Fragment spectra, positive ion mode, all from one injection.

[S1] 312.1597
312.159 | 999 C14H27NNaO3S+ (precursor); 142.030 | 70; 248.900 | 69; 266.911 | 36; 95.086 | 21 C7H11+
84.960 | 20; 210.921 | 19; 120.081 | 17 C8H10N+ loss of C6H17NaO3S; 121.101 | 17 C9H13+ loss of C5H14NNaO3S; 57.070 | 13 C4H9+
What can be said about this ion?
Ion formula probably C14H27NNaO3S+. This ion alone may not settle the call. (p = 0.70). Elutes at 6.1 min.

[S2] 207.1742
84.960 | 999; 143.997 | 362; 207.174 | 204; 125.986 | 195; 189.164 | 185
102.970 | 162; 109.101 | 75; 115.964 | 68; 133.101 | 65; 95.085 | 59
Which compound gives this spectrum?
Composition C14H23O+; not identified further. Much of the strong signal is not assigned to this ion. Elutes at 6.1 min.

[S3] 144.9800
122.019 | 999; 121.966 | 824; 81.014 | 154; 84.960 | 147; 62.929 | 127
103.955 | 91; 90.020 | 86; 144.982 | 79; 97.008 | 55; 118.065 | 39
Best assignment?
Likely inorganic or metal-containing ion. A better scan would help confirm this. (p = 0.78). Elutes at 6.1 min.

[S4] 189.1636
189.164 | 999 C14H21+ (precursor); 149.023 | 500; 133.101 | 391 C10H13+ loss of C4H8; 147.117 | 267 C11H15+ loss of C3H6; 119.085 | 251 C9H11+ loss of C5H10
107.085 | 169 C8H11+ loss of C6H10; 95.085 | 154 C7H11+ loss of C7H10; 105.070 | 149 C8H9+ loss of C6H12; 91.054 | 120 C7H7+ loss of C7H14; 161.132 | 115 C12H17+ loss of C2H4
Best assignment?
Composition C14H21+; not identified further. (p = 1.00). Elutes at 6.1 min.

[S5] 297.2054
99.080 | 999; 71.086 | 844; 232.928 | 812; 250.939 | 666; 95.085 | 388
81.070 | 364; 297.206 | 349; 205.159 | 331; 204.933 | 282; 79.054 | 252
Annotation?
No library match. No formula scored well. Fragments with one fitting formula: 99.080 C6H11O+, 95.085 C7H11+, 81.070 C6H9+, 79.054 C6H7+, 71.086 C5H11+. Elutes at 6.1 min.

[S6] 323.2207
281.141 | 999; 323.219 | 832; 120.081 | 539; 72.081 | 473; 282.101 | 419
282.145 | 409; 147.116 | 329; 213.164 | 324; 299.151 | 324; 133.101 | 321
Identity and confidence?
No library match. No formula scored well. Fragments with one fitting formula: 147.116 C11H15+, 133.101 C10H13+, 120.081 C8H10N+, 72.081 C4H10N+. Commonly read as 120.081 (phenylalanine immonium), though other structures fit. Elutes at 6.1 min.

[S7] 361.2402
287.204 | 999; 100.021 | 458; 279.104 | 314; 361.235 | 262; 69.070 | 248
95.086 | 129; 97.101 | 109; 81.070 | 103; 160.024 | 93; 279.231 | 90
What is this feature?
Ion formula probably C22H33O4+. Much of the strong signal is not assigned to this ion. Elutes at 6.1 min.

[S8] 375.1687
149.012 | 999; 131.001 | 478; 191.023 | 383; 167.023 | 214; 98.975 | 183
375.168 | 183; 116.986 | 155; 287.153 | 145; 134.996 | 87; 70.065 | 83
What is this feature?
Likely metal adduct ion. (p = 0.69). Elutes at 6.1 min.

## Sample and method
Source given for the study: food fermentation metagenome
Mass spectrometer: Q Exactive
Preparation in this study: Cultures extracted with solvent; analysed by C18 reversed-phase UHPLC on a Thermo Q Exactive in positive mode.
Method: C18 RP-UHPLC positive, Q Exactive
Title: cheese cultures - Jan 2018
MassIVE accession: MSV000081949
